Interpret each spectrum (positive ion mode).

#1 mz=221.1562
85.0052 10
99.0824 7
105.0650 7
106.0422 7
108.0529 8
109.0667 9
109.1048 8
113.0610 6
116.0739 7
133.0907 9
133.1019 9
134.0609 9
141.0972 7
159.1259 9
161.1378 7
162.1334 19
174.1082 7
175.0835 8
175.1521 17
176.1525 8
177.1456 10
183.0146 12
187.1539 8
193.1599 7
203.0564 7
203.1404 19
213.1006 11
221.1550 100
Ion formula probably C14H21O2+. This ion alone may not settle the call. It comes off at 3.5 min.

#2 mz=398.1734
116.0715 3
130.0677 5
158.0609 5 C10H8NO+
209.1091 5 C14H13N2+
213.1253 100 C10H17N2O3+
214.1290 10
227.1197 72 C14H15N2O+
228.1244 10
255.1151 39 C15H15N2O2+
256.1171 7
283.1099 27 C16H15N2O3+
284.1118 5
396.2534 2
398.1734 81 C21H24N3O5+ precursor
C21H24N3O5+; most likely C21H23N3O5 as [M+H]+. No structure assigned. (p = 0.84). It comes off at 3.5 min.
Possible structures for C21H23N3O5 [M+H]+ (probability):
O=C(Cc1c[nH]c2ccccc12)C(=O)N1CCCC1C(=O)N1CCCC1C(=O)O (in silico) 0.21
not listed 0.79

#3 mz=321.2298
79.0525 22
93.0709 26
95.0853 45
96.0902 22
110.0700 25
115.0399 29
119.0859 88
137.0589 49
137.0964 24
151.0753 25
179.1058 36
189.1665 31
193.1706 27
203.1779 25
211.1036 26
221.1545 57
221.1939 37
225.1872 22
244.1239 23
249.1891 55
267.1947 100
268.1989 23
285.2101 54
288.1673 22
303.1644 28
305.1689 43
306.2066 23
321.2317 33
Mass differences fit 2 H2O to 285.2101. Small ions: 93.0709 C7H9+. Formula candidates: C16H33O6+ 0.31. It comes off at 3.5 min.

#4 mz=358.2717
81.0708 16 C6H9+
86.0964 57 C5H12N+
98.0563 11
116.0679 12
120.0798 11
121.1007 12 C9H13+
126.0561 12 C6H8NO2+
131.0875 22 C10H11+
132.1029 24 C6H14NO2+
135.1195 14
138.0633 12
146.1041 17
147.1147 16 C6H15N2O2+
149.0959 17 C10H13O+
199.1834 39 C11H23N2O+
209.1265 13
223.1723 16 C14H23O2+
227.1788 100
228.1818 17
265.1638 11
275.2017 12
276.2033 13
293.1483 12
311.1790 11
321.1760 17
339.1756 26
348.2048 17
358.2717 50 C18H36N3O4+ precursor
Ion formula probably C18H36N3O4+. A better scan would help confirm this. (p = 0.75). It comes off at 3.5 min.
Possible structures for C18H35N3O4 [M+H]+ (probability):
Leu-leu-leu, CC(C)CC(N)C(=O)NC(CC(C)C)C(=O)NC(CC(C)C)C(=O)O 0.10
Ile-Ile-Ile, CCC(C)C(N)C(=O)NC(C(=O)NC(C(=O)O)C(C)CC)C(C)CC 0.08
Ile-Leu-Leu, CCC(C)C(N)C(=O)NC(CC(C)C)C(=O)NC(CC(C)C)C(=O)O 0.07
Leu-Ile-Ile, CCC(C)C(NC(=O)C(NC(=O)C(N)CC(C)C)C(C)CC)C(=O)O 0.05
Ile-Ile-Leu, CCC(C)C(N)C(=O)NC(C(=O)NC(CC(C)C)C(=O)O)C(C)CC 0.05
not listed 0.65

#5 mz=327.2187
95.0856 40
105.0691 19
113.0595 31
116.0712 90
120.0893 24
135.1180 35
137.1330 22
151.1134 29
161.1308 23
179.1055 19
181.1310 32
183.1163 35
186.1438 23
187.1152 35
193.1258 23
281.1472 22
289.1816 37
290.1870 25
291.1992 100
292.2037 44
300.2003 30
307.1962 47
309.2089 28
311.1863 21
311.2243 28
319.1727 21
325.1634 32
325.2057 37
Mass differences fit H2O to 309.2089, 2 H2O to 291.1992. Small ions: 135.1180 C10H15+, 116.0712 C5H10NO2+. It comes off at 3.5 min.

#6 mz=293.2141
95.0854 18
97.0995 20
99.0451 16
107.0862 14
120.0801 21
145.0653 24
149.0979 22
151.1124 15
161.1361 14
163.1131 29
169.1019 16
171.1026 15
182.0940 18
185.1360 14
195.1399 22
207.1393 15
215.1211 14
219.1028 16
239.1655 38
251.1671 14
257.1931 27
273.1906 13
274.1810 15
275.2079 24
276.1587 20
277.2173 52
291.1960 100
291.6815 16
Mass differences fit 2 H2O to 257.1931, C3H6 to 251.1671. Small ions: 107.0862 C8H11+. Formula candidates: C18H29O3+ 0.39. It comes off at 3.5 min.

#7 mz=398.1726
116.0702 2
130.0665 6 C9H8N+
158.0633 4
209.1103 5 C14H13N2+
213.1255 65 C10H17N2O3+
214.1292 8
227.1199 93 C14H15N2O+
228.1247 10
255.1153 52 C15H15N2O2+
256.1179 9
283.1094 39 C16H15N2O3+
284.1098 5
396.2521 2
398.1731 100 C21H24N3O5+ precursor
C21H24N3O5+; most likely C21H23N3O5 as [M+H]+. No structure assigned. (p = 0.84). It comes off at 3.5 min.
Possible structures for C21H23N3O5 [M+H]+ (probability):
O=C(Cc1c[nH]c2ccccc12)C(=O)N1CCCC1C(=O)N1CCCC1C(=O)O (in silico) 0.21
not listed 0.79

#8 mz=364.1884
110.0604 20 C6H8NO+
116.0698 13 C5H10NO2+
153.1395 9 C9H17N2+
154.0519 9 C7H8NO3+
183.0766 8 C8H11N2O3+
193.1353 13 C11H17N2O+
195.1496 5 C11H19N2O+
207.1154 8 C11H15N2O2+
211.0731 9 C9H11N2O4+
211.1474 10 C16H19+
212.1306 7 C11H18NO3+
221.1322 15 C17H17+
223.1458 9 C12H19N2O2+
239.1406 16 C12H19N2O3+
249.1268 6
251.1042 7 C12H15N2O4+
273.1861 7
280.1322 6
291.1962 9
292.2006 15
293.2021 9
308.1316 6
311.2275 7
320.2013 10 C17H26N3O3+
336.1940 76 C17H26N3O4+
337.1934 14
362.2047 11
364.1865 100 C18H26N3O5+ precursor
Ion formula C18H26N3O5+; adduct and structure open. A better scan would help confirm this. (p = 0.90). It comes off at 3.5 min.

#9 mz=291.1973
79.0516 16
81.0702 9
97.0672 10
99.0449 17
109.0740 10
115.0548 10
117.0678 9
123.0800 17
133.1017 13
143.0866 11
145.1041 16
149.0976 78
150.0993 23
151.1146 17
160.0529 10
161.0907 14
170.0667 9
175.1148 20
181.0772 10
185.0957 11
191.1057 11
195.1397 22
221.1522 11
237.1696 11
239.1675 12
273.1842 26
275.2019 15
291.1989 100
Ion formula C18H27O3+; adduct and structure open. It comes off at 3.5 min.

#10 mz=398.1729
116.0699 4
130.0671 7 C9H8N+
158.0606 4 C10H8NO+
199.1276 2
209.1103 7 C14H13N2+
213.1255 52 C10H17N2O3+
214.1273 10
227.1199 100 C14H15N2O+
228.1229 10
255.1152 48 C15H15N2O2+
256.1199 7
283.1096 26 C16H15N2O3+
284.1137 4
398.1711 50 C21H24N3O5+ precursor
C21H24N3O5+; most likely C21H23N3O5 as [M+H]+. No structure assigned. (p = 0.84). It comes off at 3.5 min.
Possible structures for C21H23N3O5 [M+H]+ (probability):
O=C(Cc1c[nH]c2ccccc12)C(=O)N1CCCC1C(=O)N1CCCC1C(=O)O (in silico) 0.21
not listed 0.79

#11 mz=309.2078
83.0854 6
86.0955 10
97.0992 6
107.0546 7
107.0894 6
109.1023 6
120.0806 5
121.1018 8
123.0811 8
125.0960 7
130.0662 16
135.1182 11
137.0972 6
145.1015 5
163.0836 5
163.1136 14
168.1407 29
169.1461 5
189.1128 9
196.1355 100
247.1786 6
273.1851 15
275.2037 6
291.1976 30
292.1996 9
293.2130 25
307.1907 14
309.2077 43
Ion formula probably C18H29O4+. It comes off at 3.5 min.

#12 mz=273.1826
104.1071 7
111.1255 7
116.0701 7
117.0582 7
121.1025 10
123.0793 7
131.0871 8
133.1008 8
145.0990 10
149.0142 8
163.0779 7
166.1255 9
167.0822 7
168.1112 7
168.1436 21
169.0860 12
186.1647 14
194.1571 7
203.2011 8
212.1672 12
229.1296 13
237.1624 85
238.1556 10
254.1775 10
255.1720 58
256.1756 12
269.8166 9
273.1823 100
Mass differences fit H2O to 255.1720, 2 H2O to 237.1624. Formula candidates: C13H25N2O4+ 0.89. Top candidate: [M+H]+ of C13H24N2O4. Under C13H25N2O4+: peaks explained: 255.1720 C13H23N2O3+, 237.1624 C13H21N2O2+, 212.1672 C12H22NO2+, 169.0860 C9H13O3+, 163.0779 C10H11O2+, 145.0990 C6H13N2O2+, 133.1008 C10H13+, 131.0871 C10H11+, 121.1025 C9H13+, 116.0701 C5H10NO2+, 104.1071 C5H14NO+. It comes off at 3.5 min.

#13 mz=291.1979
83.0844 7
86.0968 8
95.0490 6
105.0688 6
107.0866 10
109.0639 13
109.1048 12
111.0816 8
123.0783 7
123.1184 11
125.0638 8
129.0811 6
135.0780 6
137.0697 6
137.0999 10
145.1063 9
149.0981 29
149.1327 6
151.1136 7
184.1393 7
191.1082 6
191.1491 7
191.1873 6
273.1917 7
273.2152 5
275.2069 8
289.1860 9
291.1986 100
Small ions: 151.1136 C10H15O+, 123.1184 C9H15+, 107.0866 C8H11+, 86.0968 C5H12N+, 83.0844 C6H11+. Possible markers: 86.0968 (leucine or isoleucine immonium). It comes off at 3.5 min.

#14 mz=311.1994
107.0861 6 C8H11+
109.0652 5 C7H9O+
113.0593 9 C6H9O2+
120.0834 4
121.0676 5
121.1016 7 C9H13+
125.0967 4
135.0850 4
135.1173 6 C10H15+
145.1025 6 C11H13+
151.1146 6
161.1013 4
168.1403 41 C10H18NO+
169.1422 12
189.1111 4
196.1353 100 C11H18NO2+
197.1357 16
205.1295 4
247.2468 4
267.1109 4
273.1875 4
275.2036 8
291.1959 15
292.1998 9
293.2141 20
294.2155 5
309.2097 12
309.2872 5
C16H27N2O4+; most likely C16H26N2O4 as [M+H]+. No structure assigned. Likely class: Carboxylic acids and derivatives. (p = 0.74). It comes off at 3.6 min.
Possible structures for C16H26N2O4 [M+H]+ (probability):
CC(C)(C)CC(=O)N1CCCC1C(=O)N1CCC(C(=O)O)C1 0.13
CCCCCC(=O)N1CCCC1C(=O)N1CCCC1C(=O)O (in silico) 0.06
not listed 0.81

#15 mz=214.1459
81.0697 4 C6H9+
83.0497 5 C5H7O+
84.9619 3
97.0606 4
110.0687 3
115.9596 3
116.0713 100 C5H10NO2+
116.1005 6
123.1128 4
124.0676 3
125.0605 7 C7H9O2+
129.1364 4
137.0970 5 C9H13O+
139.0307 5
139.0768 4
141.0559 5 C7H9O3+
149.9909 5
168.1460 6
169.1441 4
171.1021 3
179.0323 3
183.0867 5
185.1000 5
195.0892 6
196.1346 11 C11H18NO2+
198.1087 3
210.1044 10
214.1460 86 C11H20NO3+ precursor
C11H20NO3+; most likely C11H19NO3 as [M+H]+. No structure assigned. (p = 0.82). It comes off at 3.6 min.

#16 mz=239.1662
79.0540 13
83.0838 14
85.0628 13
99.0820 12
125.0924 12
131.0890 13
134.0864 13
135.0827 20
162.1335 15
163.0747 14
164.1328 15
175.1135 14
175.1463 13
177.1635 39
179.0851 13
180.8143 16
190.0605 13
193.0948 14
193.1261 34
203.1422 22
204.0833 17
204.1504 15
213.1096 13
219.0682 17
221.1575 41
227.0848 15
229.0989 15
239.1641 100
Ion formula probably C14H23O3+. A better scan would help confirm this. Much of the strong signal is not assigned to this ion. It comes off at 3.6 min.

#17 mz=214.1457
81.0704 8 C6H9+
95.0844 10
99.0797 9 C6H11O+
114.0522 4
116.0704 93 C5H10NO2+
117.0781 9
126.9763 3
131.0918 7
141.1340 5
142.0099 4
142.1297 3
149.0979 8 C10H13O+
149.1367 3
155.1164 3
162.1327 4
168.1421 12
173.1224 3
183.0908 5
185.0620 4
187.0901 4
192.0970 9
195.1387 9
196.1293 5
197.1588 5
201.0955 3
202.1060 9
212.0999 12
214.1457 100 C11H20NO3+ precursor
C11H20NO3+; most likely C11H19NO3 as [M+H]+. No structure assigned. Likely class: Carboxylic acids and derivatives. (p = 0.81). It comes off at 3.6 min.

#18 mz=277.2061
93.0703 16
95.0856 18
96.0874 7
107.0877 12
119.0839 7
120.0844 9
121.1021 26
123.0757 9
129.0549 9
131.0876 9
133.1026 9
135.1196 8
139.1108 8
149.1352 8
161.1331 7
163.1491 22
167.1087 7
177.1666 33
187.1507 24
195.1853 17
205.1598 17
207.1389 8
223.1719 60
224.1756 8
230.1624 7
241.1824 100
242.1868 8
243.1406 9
Unknown. It comes off at 3.6 min.

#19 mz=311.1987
168.1404 42 C10H18NO+
169.1438 4
196.1354 100 C11H18NO2+
197.1383 14
213.1258 3
275.2033 2
291.2006 2
293.2133 5
309.2090 5
311.1998 9 C16H27N2O4+ precursor
C16H27N2O4+; most likely C16H26N2O4 as [M+H]+. No structure assigned. Likely class: Carboxylic acids and derivatives. (p = 0.82). It comes off at 3.6 min.
Possible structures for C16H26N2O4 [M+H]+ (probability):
CC(C)(C)CC(=O)N1CCCC1C(=O)N1CCC(C(=O)O)C1 0.13
CCCCCC(=O)N1CCCC1C(=O)N1CCCC1C(=O)O (in silico) 0.06
not listed 0.81

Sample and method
Sample origin: Mus musculus
MS platform: maXis
Sample metadata: strain: C57Bl/6; treatment: high-fat diet; genotype: Cd8a knockout; health: obese, CD8KO; antibiotics: none; extract: ethanol-water (9:1); material: feces; method: reverse phase C18, ESI positive, maXis Impact HD; time: 6 months
Data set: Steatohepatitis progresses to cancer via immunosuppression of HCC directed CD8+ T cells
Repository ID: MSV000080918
